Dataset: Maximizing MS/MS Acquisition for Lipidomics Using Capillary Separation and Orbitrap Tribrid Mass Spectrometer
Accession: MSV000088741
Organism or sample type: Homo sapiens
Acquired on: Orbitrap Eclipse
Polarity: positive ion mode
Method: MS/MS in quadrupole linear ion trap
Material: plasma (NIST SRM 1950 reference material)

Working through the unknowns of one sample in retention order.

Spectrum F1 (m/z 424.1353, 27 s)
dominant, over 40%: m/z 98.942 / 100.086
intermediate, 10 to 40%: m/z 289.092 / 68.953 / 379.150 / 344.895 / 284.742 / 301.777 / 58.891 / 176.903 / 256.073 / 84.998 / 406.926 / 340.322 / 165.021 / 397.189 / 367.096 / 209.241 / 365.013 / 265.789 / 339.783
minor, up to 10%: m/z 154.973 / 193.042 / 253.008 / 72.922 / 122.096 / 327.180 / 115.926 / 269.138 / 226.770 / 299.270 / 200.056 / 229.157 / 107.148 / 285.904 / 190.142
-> No confident match or formula.

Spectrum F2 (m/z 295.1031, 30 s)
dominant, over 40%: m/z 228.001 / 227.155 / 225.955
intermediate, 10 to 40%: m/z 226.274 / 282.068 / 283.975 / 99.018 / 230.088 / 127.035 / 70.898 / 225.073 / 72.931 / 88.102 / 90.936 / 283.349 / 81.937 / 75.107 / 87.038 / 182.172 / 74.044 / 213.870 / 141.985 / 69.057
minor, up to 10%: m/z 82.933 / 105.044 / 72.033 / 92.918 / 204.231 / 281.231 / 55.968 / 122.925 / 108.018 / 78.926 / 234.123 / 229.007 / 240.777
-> No confident match or formula.

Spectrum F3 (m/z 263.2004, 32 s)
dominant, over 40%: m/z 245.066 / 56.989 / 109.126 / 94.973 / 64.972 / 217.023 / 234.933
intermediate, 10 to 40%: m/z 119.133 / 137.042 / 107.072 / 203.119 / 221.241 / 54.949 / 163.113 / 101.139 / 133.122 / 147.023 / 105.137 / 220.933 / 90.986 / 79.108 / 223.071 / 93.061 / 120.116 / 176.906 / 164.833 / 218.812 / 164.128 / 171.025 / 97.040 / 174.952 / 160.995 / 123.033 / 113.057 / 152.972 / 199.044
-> No annotation.

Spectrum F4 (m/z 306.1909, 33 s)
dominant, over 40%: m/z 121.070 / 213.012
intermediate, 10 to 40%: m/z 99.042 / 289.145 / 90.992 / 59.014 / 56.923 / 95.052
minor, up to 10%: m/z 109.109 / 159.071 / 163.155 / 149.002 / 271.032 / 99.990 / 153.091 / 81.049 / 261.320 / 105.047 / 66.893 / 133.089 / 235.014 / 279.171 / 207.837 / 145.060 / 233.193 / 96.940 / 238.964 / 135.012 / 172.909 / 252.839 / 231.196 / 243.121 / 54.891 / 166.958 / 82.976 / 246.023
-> Unknown.

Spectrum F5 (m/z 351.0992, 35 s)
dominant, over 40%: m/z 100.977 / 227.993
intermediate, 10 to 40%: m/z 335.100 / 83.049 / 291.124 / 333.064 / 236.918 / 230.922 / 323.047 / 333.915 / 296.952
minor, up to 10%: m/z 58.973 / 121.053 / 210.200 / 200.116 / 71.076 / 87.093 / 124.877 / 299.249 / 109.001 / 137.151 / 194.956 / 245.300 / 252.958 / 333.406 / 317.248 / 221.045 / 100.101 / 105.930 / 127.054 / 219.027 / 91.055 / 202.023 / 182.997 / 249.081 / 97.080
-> No annotation.

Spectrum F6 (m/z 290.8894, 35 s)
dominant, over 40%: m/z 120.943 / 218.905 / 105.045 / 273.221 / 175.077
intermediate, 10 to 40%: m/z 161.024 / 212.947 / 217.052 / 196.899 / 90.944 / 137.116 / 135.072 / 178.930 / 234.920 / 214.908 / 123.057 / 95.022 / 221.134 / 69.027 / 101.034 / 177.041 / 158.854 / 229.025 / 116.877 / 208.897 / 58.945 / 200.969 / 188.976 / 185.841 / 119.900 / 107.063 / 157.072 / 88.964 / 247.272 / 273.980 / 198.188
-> No annotation.

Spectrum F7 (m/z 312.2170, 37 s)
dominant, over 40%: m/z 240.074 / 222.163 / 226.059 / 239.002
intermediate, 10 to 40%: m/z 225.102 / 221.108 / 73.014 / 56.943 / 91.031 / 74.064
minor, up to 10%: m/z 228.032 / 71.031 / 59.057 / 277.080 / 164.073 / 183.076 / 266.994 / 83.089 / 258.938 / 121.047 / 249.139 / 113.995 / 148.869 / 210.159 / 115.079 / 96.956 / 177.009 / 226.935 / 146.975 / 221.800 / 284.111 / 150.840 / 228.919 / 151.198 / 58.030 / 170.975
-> Best ion formula, uncertain: C17H30NO4+. Some main peaks are unassigned, so the spectrum may be mixed.

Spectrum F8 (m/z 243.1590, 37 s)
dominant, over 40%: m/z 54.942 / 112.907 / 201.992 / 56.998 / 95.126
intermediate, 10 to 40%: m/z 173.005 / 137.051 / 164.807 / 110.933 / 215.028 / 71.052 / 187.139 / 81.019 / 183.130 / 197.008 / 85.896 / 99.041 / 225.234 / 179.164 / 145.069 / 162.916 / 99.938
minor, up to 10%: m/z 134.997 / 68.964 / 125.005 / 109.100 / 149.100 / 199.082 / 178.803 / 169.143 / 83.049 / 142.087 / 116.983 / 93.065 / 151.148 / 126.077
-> No confident match or formula.

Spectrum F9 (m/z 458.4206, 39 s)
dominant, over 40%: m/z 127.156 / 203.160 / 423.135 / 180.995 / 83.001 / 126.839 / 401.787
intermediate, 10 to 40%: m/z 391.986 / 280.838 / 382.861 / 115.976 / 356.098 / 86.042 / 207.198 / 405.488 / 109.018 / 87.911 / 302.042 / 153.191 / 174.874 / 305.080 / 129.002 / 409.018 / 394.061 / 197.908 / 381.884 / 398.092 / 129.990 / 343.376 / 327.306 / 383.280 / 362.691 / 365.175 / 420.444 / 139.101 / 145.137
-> Best ion formula, uncertain: C27H56NO4+. Some main peaks are unassigned, so the spectrum may be mixed.

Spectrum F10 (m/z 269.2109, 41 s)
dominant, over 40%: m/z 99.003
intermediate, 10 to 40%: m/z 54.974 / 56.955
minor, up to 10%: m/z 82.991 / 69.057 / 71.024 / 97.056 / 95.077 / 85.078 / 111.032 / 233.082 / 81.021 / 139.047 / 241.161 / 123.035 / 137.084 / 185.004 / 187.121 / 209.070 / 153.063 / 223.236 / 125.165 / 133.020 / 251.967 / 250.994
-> Composition C16H29O3+; not identified further. This scan alone may not settle the call. Some main peaks are unassigned, so the spectrum may be mixed.

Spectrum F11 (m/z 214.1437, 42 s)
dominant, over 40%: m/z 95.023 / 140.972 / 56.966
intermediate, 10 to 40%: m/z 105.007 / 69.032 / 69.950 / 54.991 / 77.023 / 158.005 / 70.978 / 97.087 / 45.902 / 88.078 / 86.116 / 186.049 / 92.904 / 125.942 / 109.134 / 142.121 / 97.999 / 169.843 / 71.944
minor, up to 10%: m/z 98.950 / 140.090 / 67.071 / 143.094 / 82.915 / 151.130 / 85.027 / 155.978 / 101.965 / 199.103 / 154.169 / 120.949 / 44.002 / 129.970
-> Best ion formula, uncertain: C11H20NO3+. Some main peaks are unassigned, so the spectrum may be mixed.

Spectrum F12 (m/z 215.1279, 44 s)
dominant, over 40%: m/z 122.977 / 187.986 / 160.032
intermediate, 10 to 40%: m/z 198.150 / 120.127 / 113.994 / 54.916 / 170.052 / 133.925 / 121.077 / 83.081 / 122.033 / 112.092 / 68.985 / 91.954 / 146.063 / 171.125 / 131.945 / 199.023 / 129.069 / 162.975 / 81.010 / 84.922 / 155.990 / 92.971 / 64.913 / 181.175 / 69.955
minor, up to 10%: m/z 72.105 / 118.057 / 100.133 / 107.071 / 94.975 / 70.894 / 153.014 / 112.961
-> Unknown.

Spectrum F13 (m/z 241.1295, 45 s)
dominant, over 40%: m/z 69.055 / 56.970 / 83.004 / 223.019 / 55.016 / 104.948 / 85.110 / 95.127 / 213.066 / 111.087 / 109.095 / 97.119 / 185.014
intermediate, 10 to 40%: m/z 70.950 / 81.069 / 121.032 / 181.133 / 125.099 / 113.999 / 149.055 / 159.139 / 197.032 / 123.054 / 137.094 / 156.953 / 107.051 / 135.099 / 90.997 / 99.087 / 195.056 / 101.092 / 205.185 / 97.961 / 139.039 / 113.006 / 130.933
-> No confident match or formula.

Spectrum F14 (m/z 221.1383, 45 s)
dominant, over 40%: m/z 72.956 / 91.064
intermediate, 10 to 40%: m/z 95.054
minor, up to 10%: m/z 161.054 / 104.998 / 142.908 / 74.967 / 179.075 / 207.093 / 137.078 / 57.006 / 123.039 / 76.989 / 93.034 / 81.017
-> Best ion formula, uncertain: C10H21O5+. Another ion of the same compound would help confirm this. Some main peaks are unassigned, so the spectrum may be mixed.

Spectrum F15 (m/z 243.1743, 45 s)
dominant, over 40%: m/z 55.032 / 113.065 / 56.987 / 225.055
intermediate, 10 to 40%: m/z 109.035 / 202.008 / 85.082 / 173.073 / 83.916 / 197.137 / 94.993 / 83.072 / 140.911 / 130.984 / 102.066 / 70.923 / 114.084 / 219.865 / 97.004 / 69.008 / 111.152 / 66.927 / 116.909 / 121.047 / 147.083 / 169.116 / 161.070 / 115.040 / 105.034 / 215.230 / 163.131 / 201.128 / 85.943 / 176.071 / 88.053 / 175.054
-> No annotation.

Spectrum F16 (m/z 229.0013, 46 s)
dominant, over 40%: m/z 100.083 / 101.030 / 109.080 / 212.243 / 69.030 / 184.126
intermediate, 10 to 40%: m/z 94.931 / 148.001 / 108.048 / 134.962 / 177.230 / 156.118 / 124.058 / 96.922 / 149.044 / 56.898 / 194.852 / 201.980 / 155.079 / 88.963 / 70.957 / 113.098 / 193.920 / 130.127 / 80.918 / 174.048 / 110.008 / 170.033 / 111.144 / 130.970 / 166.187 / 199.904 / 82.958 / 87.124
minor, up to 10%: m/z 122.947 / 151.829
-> Mass differences fit SO3 to 149.044.
